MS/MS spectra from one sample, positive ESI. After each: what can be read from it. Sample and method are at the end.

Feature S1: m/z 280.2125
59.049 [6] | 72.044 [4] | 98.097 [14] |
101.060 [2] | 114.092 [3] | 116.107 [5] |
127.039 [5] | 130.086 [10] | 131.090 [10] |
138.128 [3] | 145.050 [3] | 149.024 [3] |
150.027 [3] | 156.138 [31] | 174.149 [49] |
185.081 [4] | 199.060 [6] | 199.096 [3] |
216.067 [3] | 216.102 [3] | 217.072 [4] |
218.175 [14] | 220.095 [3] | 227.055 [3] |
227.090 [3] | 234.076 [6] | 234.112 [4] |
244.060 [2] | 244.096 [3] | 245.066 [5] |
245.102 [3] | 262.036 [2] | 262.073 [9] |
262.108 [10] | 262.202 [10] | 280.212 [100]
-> Ion formula probably C13H30NO5+. This spectrum alone may not be enough to confirm it. Retention 71 s.
Peak formulas, by exact mass: 59.049 = C3H7O+; 72.044 = C3H6NO+; 98.097 = C6H12N+; 101.060 = C5H9O2+; 114.092 = C6H12NO+; 116.107 = C6H14NO+; 127.039 = C6H7O3+; 130.086 = C6H12NO2+; 138.128 = C9H16N+; 145.050 = C6H9O4+; 174.149 = C9H20NO2+; 218.175 = C11H24NO3+; 262.202 = C13H28NO4+; 280.212 = precursor

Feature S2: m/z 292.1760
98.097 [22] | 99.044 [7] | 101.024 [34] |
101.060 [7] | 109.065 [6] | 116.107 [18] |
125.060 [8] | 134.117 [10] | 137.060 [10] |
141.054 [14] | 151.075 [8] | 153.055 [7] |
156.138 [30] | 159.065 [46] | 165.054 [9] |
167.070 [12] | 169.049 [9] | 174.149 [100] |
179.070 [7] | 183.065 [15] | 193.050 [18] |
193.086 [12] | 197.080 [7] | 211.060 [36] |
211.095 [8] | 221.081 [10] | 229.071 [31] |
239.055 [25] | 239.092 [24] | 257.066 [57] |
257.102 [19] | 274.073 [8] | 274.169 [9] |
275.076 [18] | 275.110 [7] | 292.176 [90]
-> Ion C13H26NO6+, likely [M+H]+ of C13H25NO6; structure open. Retention 72 s.
Peak formulas, by exact mass: 98.097 = C6H12N+; 99.044 = C5H7O2+; 101.024 = C4H5O3+; 101.060 = C5H9O2+; 109.065 = C7H9O+; 116.107 = C6H14NO+; 125.060 = C7H9O2+; 134.117 = C6H16NO2+; 137.060 = C8H9O2+; 141.054 = C7H9O3+; 151.075 = C9H11O2+; 153.055 = C8H9O3+; 156.138 = C9H18NO+; 159.065 = C7H11O4+; 174.149 = C9H20NO2+; 179.070 = C10H11O3+; 193.086 = C11H13O3+; 197.080 = C10H13O4+; 292.176 = precursor

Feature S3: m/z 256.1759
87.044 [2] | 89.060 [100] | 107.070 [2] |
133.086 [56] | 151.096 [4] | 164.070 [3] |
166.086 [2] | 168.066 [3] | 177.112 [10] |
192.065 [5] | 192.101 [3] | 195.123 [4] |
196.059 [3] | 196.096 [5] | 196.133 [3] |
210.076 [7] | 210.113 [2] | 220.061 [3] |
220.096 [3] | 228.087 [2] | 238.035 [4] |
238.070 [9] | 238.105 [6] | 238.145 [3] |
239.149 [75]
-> [M+NH4]+ of C10H22O6, probably pentaethylene glycol, OCCOCCOCCOCCOCCO. Likely class: Organooxygen compounds. Retention 74 s.
Peak formulas, by exact mass: 89.060 = C4H9O2+ (piece *CCOCCO); 133.086 = C6H13O3+ (piece *CCOCCOCCO); 151.096 = C6H15O4+ (piece *OCCOCCOCCO); 177.112 = C8H17O4+ (piece *CCOCCOCCOCCO); 195.123 = C8H19O5+ (piece *OCCOCCOCCOCCO); 239.149 = C10H23O6+
Possible structures for C10H22O6 [M+NH4]+ (probability): pentaethylene glycol, OCCOCCOCCOCCOCCO 0.89; not listed 0.11

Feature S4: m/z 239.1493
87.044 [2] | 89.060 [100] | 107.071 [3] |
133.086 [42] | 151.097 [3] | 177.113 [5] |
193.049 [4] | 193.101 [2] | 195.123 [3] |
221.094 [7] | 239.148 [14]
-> [M+H]+ of C10H22O6, probably pentaethylene glycol, OCCOCCOCCOCCOCCO. Likely class: Organooxygen compounds. Retention 91 s.
Peak formulas, by exact mass: 89.060 = C4H9O2+ (piece *CCOCCO); 133.086 = C6H13O3+ (piece *CCOCCOCCO); 177.113 = C8H17O4+ (piece *CCOCCOCCOCCO); 239.148 = precursor
Possible structures for C10H22O6 [M+H]+ (probability): pentaethylene glycol, OCCOCCOCCOCCOCCO 0.88; not listed 0.12

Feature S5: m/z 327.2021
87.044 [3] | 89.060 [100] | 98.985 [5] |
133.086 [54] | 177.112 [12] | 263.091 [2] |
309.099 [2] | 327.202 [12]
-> Tentatively heptaethylene glycol, OCCOCCOCCOCCOCCOCCOCCO or a related isomer (C14H30O8, [M+H]+). Retention 179 s.
Peak formulas, by exact mass: 89.060 = C4H9O2+; 133.086 = C6H13O3+; 177.112 = C8H17O4+; 327.202 = precursor
Possible structures for C14H30O8 [M+H]+ (probability): heptaethylene glycol, OCCOCCOCCOCCOCCOCCOCCO 0.14; not listed 0.86

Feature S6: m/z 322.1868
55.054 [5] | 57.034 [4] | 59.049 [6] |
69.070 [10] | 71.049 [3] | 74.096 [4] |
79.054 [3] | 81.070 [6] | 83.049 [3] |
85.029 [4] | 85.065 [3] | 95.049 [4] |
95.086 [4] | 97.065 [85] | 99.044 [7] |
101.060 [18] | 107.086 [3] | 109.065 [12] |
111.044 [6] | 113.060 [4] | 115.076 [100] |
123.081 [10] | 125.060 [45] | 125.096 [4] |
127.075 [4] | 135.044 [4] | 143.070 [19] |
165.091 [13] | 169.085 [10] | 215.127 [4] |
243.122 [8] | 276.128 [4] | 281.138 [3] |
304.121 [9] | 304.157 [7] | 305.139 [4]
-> Ion C14H28NO7+, likely [M+NH4]+ of C14H24O7; structure open. Retention 231 s.
Peak formulas, by exact mass: 55.054 = C4H7+; 59.049 = C3H7O+; 69.070 = C5H9+; 81.070 = C6H9+; 85.029 = C4H5O2+; 97.065 = C6H9O+; 99.044 = C5H7O2+; 101.060 = C5H9O2+; 109.065 = C7H9O+; 111.044 = C6H7O2+; 113.060 = C6H9O2+; 115.076 = C6H11O2+; 123.081 = C8H11O+; 125.060 = C7H9O2+; 135.044 = C8H7O2+; 143.070 = C7H11O3+; 165.091 = C10H13O2+; 169.085 = C9H13O3+; 243.122 = C12H19O5+

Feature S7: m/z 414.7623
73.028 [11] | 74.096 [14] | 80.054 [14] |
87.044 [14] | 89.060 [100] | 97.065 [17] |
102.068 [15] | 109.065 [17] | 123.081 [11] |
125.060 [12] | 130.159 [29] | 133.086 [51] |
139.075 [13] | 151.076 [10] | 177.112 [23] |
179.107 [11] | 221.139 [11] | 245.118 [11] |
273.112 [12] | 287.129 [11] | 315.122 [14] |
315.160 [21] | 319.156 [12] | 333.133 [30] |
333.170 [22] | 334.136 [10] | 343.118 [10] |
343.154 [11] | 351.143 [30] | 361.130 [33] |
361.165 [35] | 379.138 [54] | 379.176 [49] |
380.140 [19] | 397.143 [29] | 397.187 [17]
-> Small ions: 130.159 C8H20N+, 89.060 C4H9O2+, 87.044 C4H7O2+, 74.096 C4H12N+, 73.028 C3H5O2+. Commonly read as 89.060 (polyethylene glycol unit), though other structures fit. Retention 236 s.

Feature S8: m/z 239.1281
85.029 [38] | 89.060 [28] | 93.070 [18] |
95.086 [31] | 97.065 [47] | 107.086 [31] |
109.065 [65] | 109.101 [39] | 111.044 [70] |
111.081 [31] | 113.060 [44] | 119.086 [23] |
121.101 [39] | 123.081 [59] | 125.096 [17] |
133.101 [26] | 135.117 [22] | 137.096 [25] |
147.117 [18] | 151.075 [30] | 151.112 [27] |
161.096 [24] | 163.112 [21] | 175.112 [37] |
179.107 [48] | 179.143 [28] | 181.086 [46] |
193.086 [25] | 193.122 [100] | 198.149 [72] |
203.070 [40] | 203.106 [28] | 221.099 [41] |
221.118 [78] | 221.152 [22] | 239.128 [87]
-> Ion C13H19O4+, likely [M+H]+ of C13H18O4; structure open. Retention 277 s.
Peak formulas, by exact mass: 85.029 = C4H5O2+; 89.060 = C4H9O2+; 93.070 = C7H9+; 95.086 = C7H11+; 97.065 = C6H9O+; 107.086 = C8H11+; 109.065 = C7H9O+; 109.101 = C8H13+; 111.044 = C6H7O2+; 111.081 = C7H11O+; 113.060 = C6H9O2+; 119.086 = C9H11+; 121.101 = C9H13+; 123.081 = C8H11O+; 125.096 = C8H13O+; 133.101 = C10H13+; 135.117 = C10H15+; 137.096 = C9H13O+; 147.117 = C11H15+; 151.075 = C9H11O2+; 151.112 = C10H15O+; 161.096 = C11H13O+; 163.112 = C11H15O+; 175.112 = C12H15O+; 179.107 = C11H15O2+; 181.086 = C10H13O3+; 193.086 = C11H13O3+; 193.122 = C12H17O2+; 203.106 = C13H15O2+; 221.118 = C13H17O3+; 239.128 = precursor

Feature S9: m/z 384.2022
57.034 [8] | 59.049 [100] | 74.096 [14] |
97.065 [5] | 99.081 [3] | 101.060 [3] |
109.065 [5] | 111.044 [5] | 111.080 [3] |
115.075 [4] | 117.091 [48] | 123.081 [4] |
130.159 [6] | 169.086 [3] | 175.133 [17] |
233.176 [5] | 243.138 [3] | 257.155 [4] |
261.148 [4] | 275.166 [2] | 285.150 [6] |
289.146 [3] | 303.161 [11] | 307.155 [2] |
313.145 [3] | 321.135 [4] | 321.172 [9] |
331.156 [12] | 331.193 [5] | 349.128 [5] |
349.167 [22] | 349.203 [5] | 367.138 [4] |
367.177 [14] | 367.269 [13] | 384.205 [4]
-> Ion C19H30NO7+, likely [M+NH4]+ of C19H26O7; structure open. Retention 282 s.
Peak formulas, by exact mass: 57.034 = C3H5O+; 59.049 = C3H7O+; 97.065 = C6H9O+; 109.065 = C7H9O+; 111.044 = C6H7O2+; 115.075 = C6H11O2+; 117.091 = C6H13O2+; 123.081 = C8H11O+; 175.133 = C9H19O3+; 233.176 = C12H25O4+; 261.148 = C16H21O3+; 285.150 = C18H21O3+; 303.161 = C18H23O4+; 331.156 = C19H23O5+; 349.167 = C19H25O6+; 367.177 = C19H27O7+; 384.205 = precursor

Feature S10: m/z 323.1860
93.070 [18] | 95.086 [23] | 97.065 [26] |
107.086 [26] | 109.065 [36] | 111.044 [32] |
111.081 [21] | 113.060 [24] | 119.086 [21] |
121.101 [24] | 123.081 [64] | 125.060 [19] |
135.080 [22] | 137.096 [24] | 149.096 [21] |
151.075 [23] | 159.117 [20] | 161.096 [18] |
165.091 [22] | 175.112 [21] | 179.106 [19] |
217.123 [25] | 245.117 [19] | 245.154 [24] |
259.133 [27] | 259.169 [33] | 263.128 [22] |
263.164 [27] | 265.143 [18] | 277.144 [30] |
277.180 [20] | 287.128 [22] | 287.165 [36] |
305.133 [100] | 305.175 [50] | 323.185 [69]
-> Composition C18H27O5+; not identified further. Retention 295 s.
Peak formulas, by exact mass: 93.070 = C7H9+; 95.086 = C7H11+; 97.065 = C6H9O+; 107.086 = C8H11+; 109.065 = C7H9O+; 111.044 = C6H7O2+; 111.081 = C7H11O+; 113.060 = C6H9O2+; 119.086 = C9H11+; 121.101 = C9H13+; 123.081 = C8H11O+; 125.060 = C7H9O2+; 135.080 = C9H11O+; 137.096 = C9H13O+; 149.096 = C10H13O+; 151.075 = C9H11O2+; 159.117 = C12H15+; 161.096 = C11H13O+; 165.091 = C10H13O2+; 175.112 = C12H15O+; 179.106 = C11H15O2+; 217.123 = C14H17O2+; 245.117 = C15H17O3+; 245.154 = C16H21O2+; 259.133 = C16H19O3+; 259.169 = C17H23O2+; 263.128 = C15H19O4+; 263.164 = C16H23O3+; 265.143 = C15H21O4+; 277.144 = C16H21O4+; 277.180 = C17H25O3+; 287.165 = C18H23O3+; 305.175 = C18H25O4+; 323.185 = precursor

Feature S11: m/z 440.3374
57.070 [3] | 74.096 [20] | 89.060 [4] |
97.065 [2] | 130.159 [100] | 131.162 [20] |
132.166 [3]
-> Ranked ion formulas (unconfirmed): C25H46NO5+ (83% of fragment height). Small ions: 130.159 C8H20N+, 74.096 C4H12N+. Retention 424 s.

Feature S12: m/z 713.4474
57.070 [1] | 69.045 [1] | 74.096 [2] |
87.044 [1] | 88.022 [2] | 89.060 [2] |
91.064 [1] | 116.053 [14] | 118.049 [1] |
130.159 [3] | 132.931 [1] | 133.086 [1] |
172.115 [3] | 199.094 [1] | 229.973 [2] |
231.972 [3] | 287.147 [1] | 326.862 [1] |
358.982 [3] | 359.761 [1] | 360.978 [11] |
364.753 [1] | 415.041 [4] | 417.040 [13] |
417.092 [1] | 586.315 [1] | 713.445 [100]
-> Composition C36H66NaO12+; not identified further. This ion alone may not settle the call. Retention 492 s.

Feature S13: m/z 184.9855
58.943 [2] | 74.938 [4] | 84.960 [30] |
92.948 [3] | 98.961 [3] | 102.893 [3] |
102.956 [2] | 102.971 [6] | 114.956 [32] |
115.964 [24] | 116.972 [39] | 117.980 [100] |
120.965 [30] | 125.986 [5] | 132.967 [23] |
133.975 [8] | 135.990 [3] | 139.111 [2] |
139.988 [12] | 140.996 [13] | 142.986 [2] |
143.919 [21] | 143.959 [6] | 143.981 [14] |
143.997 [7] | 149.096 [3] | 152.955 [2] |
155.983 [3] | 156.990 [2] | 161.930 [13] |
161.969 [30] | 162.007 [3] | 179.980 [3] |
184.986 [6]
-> Likely inorganic or metal-containing ion. Retention 704 s.

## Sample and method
Study organism: Cyanobacteria
Mass spectrometer: Q Exactive
Study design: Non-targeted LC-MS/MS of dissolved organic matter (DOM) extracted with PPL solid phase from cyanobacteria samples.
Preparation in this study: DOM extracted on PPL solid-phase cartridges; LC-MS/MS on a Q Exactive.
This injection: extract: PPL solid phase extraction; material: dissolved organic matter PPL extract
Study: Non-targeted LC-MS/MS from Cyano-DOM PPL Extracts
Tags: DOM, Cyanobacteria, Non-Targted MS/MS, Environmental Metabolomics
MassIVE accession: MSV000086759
